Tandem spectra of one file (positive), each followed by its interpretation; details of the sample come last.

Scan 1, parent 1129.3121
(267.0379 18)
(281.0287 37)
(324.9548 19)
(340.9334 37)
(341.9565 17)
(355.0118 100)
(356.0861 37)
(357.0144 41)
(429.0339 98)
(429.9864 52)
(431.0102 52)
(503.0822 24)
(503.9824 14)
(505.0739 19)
Likely siloxane background ion. This scan alone may not settle the call. Retention 1520 s.

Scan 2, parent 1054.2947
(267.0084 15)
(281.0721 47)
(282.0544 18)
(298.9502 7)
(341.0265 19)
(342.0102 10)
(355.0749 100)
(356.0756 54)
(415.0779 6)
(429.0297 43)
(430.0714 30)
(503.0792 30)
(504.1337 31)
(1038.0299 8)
Likely siloxane background ion. This scan alone may not settle the call. Retention 1490 s.

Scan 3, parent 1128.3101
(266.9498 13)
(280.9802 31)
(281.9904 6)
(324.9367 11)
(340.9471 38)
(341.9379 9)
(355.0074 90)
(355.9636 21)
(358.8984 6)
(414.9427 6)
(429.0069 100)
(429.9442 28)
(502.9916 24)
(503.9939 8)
Likely siloxane background ion. This scan alone may not settle the call. Retention 1513 s.

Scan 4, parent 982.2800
(281.0410 100)
(282.0424 40)
(283.0254 37)
(341.0200 43) C6H13O16+
(343.0063 21)
(355.0536 56)
(356.0755 25) C18H14NO7+
(357.0593 24) C18H13O8+
(429.0552 93)
(430.0717 56)
(431.0471 75)
(503.1202 59) C24H23O12+
(504.0876 41)
(505.0715 67)
Best ion formula, uncertain: C43H52NO25+. Retention 1462 s.

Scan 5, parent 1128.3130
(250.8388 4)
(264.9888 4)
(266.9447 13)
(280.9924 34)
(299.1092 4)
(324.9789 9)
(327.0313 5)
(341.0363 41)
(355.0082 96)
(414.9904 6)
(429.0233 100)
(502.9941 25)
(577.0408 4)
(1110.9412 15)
Likely siloxane background ion. This scan alone may not settle the call. Retention 1530 s.

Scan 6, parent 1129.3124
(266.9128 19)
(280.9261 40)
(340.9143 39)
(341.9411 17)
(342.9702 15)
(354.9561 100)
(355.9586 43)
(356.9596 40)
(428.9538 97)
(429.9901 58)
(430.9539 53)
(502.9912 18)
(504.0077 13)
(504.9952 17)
Likely siloxane background ion. This scan alone may not settle the call. Retention 1512 s.

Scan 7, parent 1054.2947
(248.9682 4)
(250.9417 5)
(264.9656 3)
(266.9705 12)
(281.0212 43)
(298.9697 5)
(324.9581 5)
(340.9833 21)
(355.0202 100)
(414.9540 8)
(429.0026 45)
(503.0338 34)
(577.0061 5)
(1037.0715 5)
Likely siloxane background ion. This scan alone may not settle the call. Retention 1490 s.

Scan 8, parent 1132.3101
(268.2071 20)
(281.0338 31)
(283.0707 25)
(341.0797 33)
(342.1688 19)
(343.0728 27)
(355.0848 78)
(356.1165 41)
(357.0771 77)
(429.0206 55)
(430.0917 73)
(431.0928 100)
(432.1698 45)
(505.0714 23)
Likely siloxane background ion. This scan alone may not settle the call. Retention 1525 s.

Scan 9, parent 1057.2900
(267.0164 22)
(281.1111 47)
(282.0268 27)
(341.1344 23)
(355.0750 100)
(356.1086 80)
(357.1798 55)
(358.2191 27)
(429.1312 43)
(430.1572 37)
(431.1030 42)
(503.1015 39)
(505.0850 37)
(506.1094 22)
Likely siloxane background ion. This scan alone may not settle the call. Retention 1499 s.

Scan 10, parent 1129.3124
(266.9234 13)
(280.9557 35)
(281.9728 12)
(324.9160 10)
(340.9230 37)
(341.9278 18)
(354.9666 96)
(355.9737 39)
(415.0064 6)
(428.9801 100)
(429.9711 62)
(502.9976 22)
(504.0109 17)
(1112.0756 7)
Likely siloxane background ion. This scan alone may not settle the call. Retention 1512 s.

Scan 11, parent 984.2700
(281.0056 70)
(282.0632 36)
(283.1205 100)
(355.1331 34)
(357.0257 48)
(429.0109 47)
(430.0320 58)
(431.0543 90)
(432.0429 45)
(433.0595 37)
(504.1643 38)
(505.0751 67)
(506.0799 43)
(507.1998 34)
Likely siloxane background ion. This scan alone may not settle the call. Retention 1472 s.

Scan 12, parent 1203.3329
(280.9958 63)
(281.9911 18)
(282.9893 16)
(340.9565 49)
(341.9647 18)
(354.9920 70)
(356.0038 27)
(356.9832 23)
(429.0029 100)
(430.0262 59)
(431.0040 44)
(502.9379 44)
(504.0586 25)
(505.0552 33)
Likely siloxane background ion. This scan alone may not settle the call. Retention 1534 s.

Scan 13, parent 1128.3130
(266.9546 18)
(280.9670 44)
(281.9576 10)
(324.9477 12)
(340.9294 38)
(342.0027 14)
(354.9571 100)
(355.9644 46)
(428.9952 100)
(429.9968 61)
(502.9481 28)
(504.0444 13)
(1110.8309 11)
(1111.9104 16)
Likely siloxane background ion. This scan alone may not settle the call. Retention 1529 s.

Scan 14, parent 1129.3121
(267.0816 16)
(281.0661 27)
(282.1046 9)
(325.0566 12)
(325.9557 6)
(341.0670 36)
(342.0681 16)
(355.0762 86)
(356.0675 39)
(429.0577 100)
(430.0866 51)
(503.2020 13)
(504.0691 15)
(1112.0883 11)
Likely siloxane background ion. This scan alone may not settle the call. Retention 1520 s.

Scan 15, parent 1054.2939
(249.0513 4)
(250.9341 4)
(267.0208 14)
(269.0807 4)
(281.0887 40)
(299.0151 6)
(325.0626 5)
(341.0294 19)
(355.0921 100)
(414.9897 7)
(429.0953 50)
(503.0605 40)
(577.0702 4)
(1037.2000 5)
Likely siloxane background ion. This scan alone may not settle the call. Retention 1498 s.

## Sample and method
Mass spectrometer: LTQ Velos ETD
Run type: blank
Method: LC-MS/MS lipidomics positive mode
Study: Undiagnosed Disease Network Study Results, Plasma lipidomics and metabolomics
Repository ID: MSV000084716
